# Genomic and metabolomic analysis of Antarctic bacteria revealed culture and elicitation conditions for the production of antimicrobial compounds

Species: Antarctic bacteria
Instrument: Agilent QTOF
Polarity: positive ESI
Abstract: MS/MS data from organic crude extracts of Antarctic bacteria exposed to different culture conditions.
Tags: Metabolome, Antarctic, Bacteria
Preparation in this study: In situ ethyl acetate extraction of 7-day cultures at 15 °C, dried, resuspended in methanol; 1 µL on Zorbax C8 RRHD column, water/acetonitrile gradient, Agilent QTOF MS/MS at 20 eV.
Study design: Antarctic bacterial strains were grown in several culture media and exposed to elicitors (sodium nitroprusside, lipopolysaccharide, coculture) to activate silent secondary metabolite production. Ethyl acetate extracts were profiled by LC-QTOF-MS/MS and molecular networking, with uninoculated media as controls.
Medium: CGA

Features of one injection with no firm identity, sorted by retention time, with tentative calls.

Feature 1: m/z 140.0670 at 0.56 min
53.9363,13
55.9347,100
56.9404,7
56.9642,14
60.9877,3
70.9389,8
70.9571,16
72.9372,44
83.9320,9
The ion is C5H11NNaO2+. This ion alone may not settle the call. Much of the strong signal is not assigned to this ion.

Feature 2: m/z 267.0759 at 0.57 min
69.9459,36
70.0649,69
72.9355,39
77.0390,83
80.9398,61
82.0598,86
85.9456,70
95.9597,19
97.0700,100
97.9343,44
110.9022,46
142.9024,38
Best ion formula, uncertain: C15H11N2O3+. This scan alone may not settle the call. Much of the strong signal is not assigned to this ion.

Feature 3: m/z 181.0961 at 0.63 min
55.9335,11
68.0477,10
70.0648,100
The ion is C9H13N2O2+. (p = 0.99).
Fragment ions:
- 68.0477 = C4H6N+ (loss of C5H7NO2)
- 70.0648 = C4H8N+ (loss of C5H5NO2)

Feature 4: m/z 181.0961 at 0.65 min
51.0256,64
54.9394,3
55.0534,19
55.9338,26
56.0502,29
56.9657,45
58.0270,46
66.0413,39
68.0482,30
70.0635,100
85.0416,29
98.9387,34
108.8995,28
Best ion formula, uncertain: C9H13N2O2+.

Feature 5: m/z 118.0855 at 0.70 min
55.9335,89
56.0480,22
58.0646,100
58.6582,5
The ion is C5H12NO2+. (p = 0.92).
Fragment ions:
- 56.0480 = C3H6N+ (loss of C2H6O2)
- 58.0646 = C3H8N+ (loss of C2H4O2)

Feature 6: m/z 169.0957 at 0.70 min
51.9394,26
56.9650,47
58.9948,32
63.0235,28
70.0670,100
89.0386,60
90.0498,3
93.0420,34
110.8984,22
The ion is C8H13N2O2+. This scan alone may not settle the call. Much of the strong signal is not assigned to this ion.

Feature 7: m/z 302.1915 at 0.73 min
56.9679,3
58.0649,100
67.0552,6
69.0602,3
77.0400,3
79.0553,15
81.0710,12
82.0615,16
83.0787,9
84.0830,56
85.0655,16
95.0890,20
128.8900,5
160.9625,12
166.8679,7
Fragments with one fitting formula: 81.0710 C6H9+, 79.0553 C6H7+, 67.0552 C5H7+, 58.0649 C3H8N+.

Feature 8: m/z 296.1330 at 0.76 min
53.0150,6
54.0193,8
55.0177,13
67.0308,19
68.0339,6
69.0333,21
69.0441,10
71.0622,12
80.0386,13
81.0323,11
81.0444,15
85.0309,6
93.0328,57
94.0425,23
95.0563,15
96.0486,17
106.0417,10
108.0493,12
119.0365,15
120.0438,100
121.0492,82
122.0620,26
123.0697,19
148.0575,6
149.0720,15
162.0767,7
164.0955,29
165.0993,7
Tentatively N6,N6-Dimethyladenosine, CN(C)c1ncnc2c1ncn2C1OC(CO)C(O)C1O (C12H17N5O4, [M+H]+). (p = 0.61).
Fragment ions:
- 55.0177 = C3H3O+
- 69.0333 = C4H5O+
- 69.0441 = C3H5N2+
- 81.0323 = C5H5O+
- 81.0444 = C4H5N2+
- 93.0328 = C6H5O+
- 120.0438 = C7H6NO+ (loss of C5H12N4O3)
- 149.0720 = C8H9N2O+ (loss of C4H9N3O3)
Chance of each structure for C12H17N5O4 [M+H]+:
- N6,N6-Dimethyladenosine, CN(C)c1ncnc2c1ncn2C1OC(CO)C(O)C1O (0.61)
- N(6),2'-O-dimethyladenosine, CNc1ncnc2c1ncn2C1OC(CO)C(O)C1OC (0.04)
- CN(C)c1ncnc2ncn(C3OC(CO)C(O)C3O)c12 (0.03)
- not listed (0.32)

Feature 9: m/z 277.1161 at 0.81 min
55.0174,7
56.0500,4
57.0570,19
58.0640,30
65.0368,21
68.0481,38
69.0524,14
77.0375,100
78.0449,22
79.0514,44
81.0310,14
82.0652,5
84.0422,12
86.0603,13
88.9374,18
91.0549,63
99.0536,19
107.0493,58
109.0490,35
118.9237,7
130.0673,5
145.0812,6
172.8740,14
[M+H]+ of C14H16N2O4; a weak lead is cyclo(3-Hydroxy-Pro-Tyr), O=C1NC(Cc2ccc(O)cc2)C(=O)N2CC(O)CC12 or something close to it. (p = 0.60).
Fragment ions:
- 55.0174 = C3H3O+
- 56.0500 = C3H6N+
- 58.0640 = C3H8N+
- 65.0368 = C5H5+
- 68.0481 = C4H6N+
- 77.0375 = C6H5+
- 82.0652 = C5H8N+ (loss of C9H9NO4)
- 86.0603 = C4H8NO+ (loss of C10H9NO3)
- 91.0549 = C7H7+ (loss of C7H10N2O4)
- 99.0536 = C4H7N2O+ (loss of C10H10O3)
- 107.0493 = C7H7O+ (loss of C7H10N2O3)
- 109.0490 = C3H9O4+ (loss of C11H8N2)
Chance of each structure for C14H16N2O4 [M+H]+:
- cyclo(3-Hydroxy-Pro-Tyr), O=C1NC(Cc2ccc(O)cc2)C(=O)N2CC(O)CC12 (0.60)
- not listed (0.40)

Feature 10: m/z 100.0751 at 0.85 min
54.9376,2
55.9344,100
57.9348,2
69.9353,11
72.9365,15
The ion is C5H10NO+. Much of the strong signal is not assigned to this ion.

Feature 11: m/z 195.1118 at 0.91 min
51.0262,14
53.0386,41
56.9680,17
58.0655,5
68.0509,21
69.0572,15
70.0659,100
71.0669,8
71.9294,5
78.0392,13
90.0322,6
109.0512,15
[M+H]+ of C10H14N2O2; probably O=C1C2CCCN2C(=O)C2CCCN12 or a near isomer. (p = 0.71).
Fragment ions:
- 53.0386 = C4H5+ (loss of C6H10N2O2)
- 58.0655 = C3H8N+ (loss of C7H7NO2)
- 68.0509 = C4H6N+ (loss of C6H9NO2)
- 70.0659 = C4H8N+ (loss of C6H7NO2)
- 90.0322 = C6H4N+ (loss of C4H11NO2)
Chance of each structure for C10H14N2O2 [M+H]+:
- O=C1C2CCCN2C(=O)C2CCCN12 (0.71)
- C=CCC1NC(=O)C2CCCN2C1=O (0.05)
- not listed (0.24)

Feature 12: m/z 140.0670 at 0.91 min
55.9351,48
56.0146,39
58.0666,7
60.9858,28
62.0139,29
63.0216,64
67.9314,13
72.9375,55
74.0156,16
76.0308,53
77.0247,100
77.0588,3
The ion is C5H11NNaO2+. This ion alone may not settle the call.

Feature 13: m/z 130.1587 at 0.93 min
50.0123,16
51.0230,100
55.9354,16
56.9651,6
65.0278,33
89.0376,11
The ion is C8H20N+. This scan alone may not settle the call.

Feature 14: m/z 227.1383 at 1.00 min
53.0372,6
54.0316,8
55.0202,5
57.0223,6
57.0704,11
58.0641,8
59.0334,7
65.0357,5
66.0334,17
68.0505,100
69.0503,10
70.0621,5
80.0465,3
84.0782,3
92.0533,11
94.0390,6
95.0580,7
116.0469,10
C11H19N2O3+; most likely C11H18N2O3 as [M+H]+. No structure assigned. (p = 0.81).
Fragment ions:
- 53.0372 = C4H5+ (loss of C7H14N2O3)
- 57.0704 = C4H9+ (loss of C7H10N2O3)
- 58.0641 = C3H8N+ (loss of C8H11NO3)
- 66.0334 = C4H4N+ (loss of C7H15NO3)
- 68.0505 = C4H6N+ (loss of C7H13NO3)

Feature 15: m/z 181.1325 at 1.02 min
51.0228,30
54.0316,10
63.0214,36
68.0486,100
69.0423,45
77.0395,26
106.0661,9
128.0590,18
C10H17N2O+; most likely C10H16N2O as [M+H]+. No structure assigned. (p = 0.73).
Fragment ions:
- 51.0228 = C4H3+ (loss of C6H14N2O)
- 63.0214 = C5H3+ (loss of C5H14N2O)
- 68.0486 = C4H6N+ (loss of C6H11NO)
- 77.0395 = C6H5+ (loss of C4H12N2O)
- 106.0661 = C7H8N+ (loss of C3H9NO)
Chance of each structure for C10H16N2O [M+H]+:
- 1-oxa-8-azaspiro[5.5]undecane-7-carbonitrile, N#CC1NCCCC12CCCCO2 (0.12)
- not listed (0.88)

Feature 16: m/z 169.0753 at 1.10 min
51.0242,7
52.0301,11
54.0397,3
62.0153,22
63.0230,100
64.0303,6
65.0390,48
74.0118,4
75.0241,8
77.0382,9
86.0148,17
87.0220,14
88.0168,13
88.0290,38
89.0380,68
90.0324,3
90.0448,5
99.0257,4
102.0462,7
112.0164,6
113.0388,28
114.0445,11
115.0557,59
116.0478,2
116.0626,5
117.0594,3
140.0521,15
Tentatively Norharman, c1ccc2c(c1)[nH]c1cnccc12 (C11H8N2, [M+H]+). (p = 0.53).
Fragment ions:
- 51.0242 = C4H3+ (loss of C7H6N2)
- 63.0230 = C5H3+ (loss of C6H6N2)
- 65.0390 = C5H5+ (loss of C6H4N2)
- 77.0382 = C6H5+ (loss of C5H4N2)
- 89.0380 = C7H5+ (loss of C4H4N2)
- 113.0388 = C9H5+ (loss of C2H4N2)
Chance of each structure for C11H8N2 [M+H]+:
- Norharman, c1ccc2c(c1)[nH]c1cnccc12 (0.53)
- C1=Cc2c[nH]c3cccc(c23)C=N1 (0.04)
- not listed (0.43)

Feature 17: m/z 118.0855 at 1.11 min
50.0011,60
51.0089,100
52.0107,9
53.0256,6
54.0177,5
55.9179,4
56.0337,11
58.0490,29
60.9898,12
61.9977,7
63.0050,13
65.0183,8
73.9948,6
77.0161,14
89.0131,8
Best ion formula, uncertain: C5H12NO2+.

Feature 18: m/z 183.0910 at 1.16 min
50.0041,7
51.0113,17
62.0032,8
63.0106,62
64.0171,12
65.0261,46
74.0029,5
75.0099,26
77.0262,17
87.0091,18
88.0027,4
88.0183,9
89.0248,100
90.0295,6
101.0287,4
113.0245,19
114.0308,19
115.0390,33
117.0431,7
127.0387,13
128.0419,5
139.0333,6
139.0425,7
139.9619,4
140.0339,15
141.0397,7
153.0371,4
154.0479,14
C12H11N2+; most likely C12H10N2 as [M+H]+. No structure assigned. This scan alone may not settle the call. (p = 0.91).
Fragment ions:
- 62.0032 = C4N+ (loss of C8H11N)
- 64.0171 = C4H2N+ (loss of C8H9N)
Chance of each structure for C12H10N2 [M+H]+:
- Harman, Cc1nccc2c1[nH]c1ccccc12 (0.48)
- Marinoquinoline A, Cc1nc2ccccc2c2cc[nH]c12 (0.03)
- not listed (0.49)

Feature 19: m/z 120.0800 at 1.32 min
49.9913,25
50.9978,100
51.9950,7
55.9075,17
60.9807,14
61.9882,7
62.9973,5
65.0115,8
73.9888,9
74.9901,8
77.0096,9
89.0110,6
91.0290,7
Best ion formula, uncertain: C8H10N+. This scan alone may not settle the call. Much of the strong signal is not assigned to this ion.
